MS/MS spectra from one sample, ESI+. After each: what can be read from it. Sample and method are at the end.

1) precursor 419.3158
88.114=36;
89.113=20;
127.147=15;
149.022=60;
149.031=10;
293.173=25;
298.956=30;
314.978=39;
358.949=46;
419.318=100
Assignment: Ion formula probably C26H43O4+. The call may need more than this one scan. tR 1008 s.

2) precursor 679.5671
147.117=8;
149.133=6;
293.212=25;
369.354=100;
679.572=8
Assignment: Composition C45H75O4+; not identified further. Class: Steroids and steroid derivatives. A better scan would help confirm this. tR 521 s.
Annotated peaks: 147.117 C11H15+; 149.133 C11H17+; 293.212 C18H29O3+; 369.354 C27H45+; 679.572 precursor

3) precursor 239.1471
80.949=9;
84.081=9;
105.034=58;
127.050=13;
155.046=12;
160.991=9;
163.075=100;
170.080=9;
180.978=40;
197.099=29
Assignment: By mass alone: 84.081 C5H10N+. tR 987 s.

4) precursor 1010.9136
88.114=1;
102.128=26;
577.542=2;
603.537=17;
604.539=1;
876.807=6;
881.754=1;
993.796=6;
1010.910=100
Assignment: Ion formula probably C65H120NO6+. tR 633 s.
Annotated peaks: 603.537 C39H71O4+; 876.807 C55H106NO6+; 1010.910 precursor

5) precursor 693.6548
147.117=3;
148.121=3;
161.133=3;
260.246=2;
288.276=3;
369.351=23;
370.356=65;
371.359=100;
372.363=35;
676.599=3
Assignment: Ion formula probably C48H85O2+. Some main peaks are unassigned, so the spectrum may be mixed. tR 631 s.

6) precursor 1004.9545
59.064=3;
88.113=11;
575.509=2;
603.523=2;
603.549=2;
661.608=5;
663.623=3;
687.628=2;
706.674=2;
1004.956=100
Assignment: Ion formula probably C64H126NO6+. A better scan would help confirm this. tR 676 s.

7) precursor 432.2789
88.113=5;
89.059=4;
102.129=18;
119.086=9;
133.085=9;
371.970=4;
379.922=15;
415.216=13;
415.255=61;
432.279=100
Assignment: Precursor loses NH3 to 415.255. By mass alone: 119.086 C9H11+. tR 755 s.

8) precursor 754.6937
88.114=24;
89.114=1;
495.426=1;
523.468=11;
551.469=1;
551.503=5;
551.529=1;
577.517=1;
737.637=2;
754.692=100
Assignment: Ion formula probably C46H92NO6+. The call may need more than this one scan. tR 545 s.

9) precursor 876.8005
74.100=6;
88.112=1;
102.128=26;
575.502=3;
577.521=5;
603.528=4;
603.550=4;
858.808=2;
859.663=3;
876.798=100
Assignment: Ion formula probably C55H106NO6+. A better scan would help confirm this. tR 591 s.
Annotated peaks: 577.521 C37H69O4+; 603.528 C38H69NO4+•; 876.798 precursor

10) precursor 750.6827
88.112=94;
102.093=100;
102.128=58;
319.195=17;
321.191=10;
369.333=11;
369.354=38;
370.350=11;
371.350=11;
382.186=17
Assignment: By mass alone: 102.128 C6H16N+, 88.112 C5H14N+. tR 642 s.

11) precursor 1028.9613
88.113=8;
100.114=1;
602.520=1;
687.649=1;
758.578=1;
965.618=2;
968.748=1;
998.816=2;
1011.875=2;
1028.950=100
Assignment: Ion formula probably C66H126NO6+. tR 666 s.
Annotated peaks: 602.520 C38H68NO4+; 687.649 C42H87O6+; 1028.950 precursor

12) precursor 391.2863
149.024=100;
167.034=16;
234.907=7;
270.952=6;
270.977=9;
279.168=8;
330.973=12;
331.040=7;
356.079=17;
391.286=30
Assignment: C24H39O4+; most likely C24H38O4 as [M+H]+. No structure assigned. tR 1134 s.
Annotated peaks: 149.024 C8H5O3+; 167.034 C8H7O4+; 391.286 precursor

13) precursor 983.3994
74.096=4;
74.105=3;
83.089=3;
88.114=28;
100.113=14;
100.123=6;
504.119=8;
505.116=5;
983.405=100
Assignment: By mass alone: 100.113 C6H14N+, 74.096 C4H12N+. tR 627 s.

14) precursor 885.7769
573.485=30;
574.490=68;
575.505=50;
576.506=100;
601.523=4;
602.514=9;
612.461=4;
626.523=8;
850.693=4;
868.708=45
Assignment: Ion formula probably C56H102NO6+. The selected precursor is its M+1 isotope peak. tR 569 s.

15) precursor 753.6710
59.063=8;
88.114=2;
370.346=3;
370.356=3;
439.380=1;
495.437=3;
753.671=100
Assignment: Ion formula probably C45H89N2O6+. Another ion of the same compound would help confirm this. tR 567 s.

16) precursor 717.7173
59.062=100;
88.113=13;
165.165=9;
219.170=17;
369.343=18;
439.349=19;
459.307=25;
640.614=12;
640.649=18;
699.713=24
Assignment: By mass alone: 165.165 C12H21+, 88.113 C5H14N+. tR 555 s.

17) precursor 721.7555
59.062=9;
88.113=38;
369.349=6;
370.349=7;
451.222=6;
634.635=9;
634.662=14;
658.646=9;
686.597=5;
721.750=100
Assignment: Formula candidates: C47H97N2O2+, score 0.19. By mass alone: 88.113 C5H14N+. tR 535 s.

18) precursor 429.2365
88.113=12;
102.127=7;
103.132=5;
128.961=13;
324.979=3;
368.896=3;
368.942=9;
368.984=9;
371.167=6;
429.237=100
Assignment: By mass alone: 102.127 C6H16N+, 88.113 C5H14N+. tR 977 s.

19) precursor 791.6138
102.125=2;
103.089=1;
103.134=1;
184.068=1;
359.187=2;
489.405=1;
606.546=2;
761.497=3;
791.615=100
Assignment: Ion formula probably C49H84NaO6+. Another ion of the same compound would help confirm this. tR 547 s.

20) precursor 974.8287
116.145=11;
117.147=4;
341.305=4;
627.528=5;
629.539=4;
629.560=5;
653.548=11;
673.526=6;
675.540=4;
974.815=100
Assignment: Not annotated. tR 620 s.

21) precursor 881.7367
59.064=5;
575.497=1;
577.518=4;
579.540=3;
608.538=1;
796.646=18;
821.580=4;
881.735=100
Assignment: Ion formula probably C55H97N2O6+. Another ion of the same compound would help confirm this. tR 573 s.
Annotated peaks: 575.497 C39H63N2O+; 796.646 C50H86NO6+; 881.735 precursor

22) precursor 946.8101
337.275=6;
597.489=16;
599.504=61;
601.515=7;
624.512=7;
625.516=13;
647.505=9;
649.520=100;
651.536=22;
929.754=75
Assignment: Ion formula probably C56H109NNaO8+. Another ion of the same compound would help confirm this. tR 597 s.

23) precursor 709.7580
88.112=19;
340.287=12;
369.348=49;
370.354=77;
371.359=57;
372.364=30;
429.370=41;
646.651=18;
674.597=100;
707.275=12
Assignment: By mass alone: 88.112 C5H14N+. tR 547 s.

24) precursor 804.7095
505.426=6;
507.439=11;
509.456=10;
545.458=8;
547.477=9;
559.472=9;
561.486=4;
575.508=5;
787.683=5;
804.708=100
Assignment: Composition C50H94NO6+; not identified further. tR 585 s.
Annotated peaks: 505.426 C32H57O4+; 509.456 C32H61O4+; 545.458 C35H61O4+; 547.477 C35H63O4+; 559.472 C36H63O4+; 561.486 C36H65O4+; 575.508 C37H67O4+; 787.683 C50H91O6+; 804.708 precursor

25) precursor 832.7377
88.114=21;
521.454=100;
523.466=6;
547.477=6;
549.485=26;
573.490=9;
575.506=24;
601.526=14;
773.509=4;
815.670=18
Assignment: Ion formula probably C52H98NO6+. A better scan would help confirm this. tR 560 s.

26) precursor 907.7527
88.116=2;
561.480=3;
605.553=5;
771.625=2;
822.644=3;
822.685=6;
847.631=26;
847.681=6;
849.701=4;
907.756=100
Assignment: Ion formula probably C57H99N2O6+. Another ion of the same compound would help confirm this. tR 584 s.

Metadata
Method: positive ion mode
Run type: pooled QC
Study: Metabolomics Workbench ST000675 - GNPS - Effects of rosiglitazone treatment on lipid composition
Keywords: Metabolomics Workbench, ST000675, MS analysis
Repository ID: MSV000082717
